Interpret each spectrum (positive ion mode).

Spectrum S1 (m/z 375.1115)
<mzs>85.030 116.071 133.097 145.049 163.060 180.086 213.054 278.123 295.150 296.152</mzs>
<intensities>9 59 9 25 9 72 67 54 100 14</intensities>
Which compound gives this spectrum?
Small ions: 116.071 C5H10NO2+, 85.030 C4H5O2+. Observed at 0.4 min.

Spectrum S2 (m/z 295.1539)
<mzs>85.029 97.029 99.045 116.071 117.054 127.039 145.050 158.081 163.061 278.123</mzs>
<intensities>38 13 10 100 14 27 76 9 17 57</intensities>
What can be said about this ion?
Small ions: 116.071 C5H10NO2+, 99.045 C5H7O2+, 85.029 C4H5O2+. Observed at 0.4 min.

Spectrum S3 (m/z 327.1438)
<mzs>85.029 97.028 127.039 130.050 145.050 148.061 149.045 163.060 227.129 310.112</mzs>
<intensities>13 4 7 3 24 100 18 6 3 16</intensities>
<ann>"C4H5O2+" "C5H5O2+" "C6H7O3+" "" "C6H9O4+" "C5H10NO4+" "C5H9O5+" "C6H11O5+" "" "C11H20NO9+"</ann>
Best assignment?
Ion formula probably C11H23N2O9+. This ion alone may not settle the call. Observed at 0.4 min.

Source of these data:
Source given for the study: eudicotyledons
Mass spectrometer: Maxis II q-TOF
Study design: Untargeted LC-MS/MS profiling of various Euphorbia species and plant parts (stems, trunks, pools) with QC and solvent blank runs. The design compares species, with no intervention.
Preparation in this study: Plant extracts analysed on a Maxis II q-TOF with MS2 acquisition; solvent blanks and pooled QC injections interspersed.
Material: stem
Dataset: Various plant parts
Tags: Euphorbia, LC-MS
Accession: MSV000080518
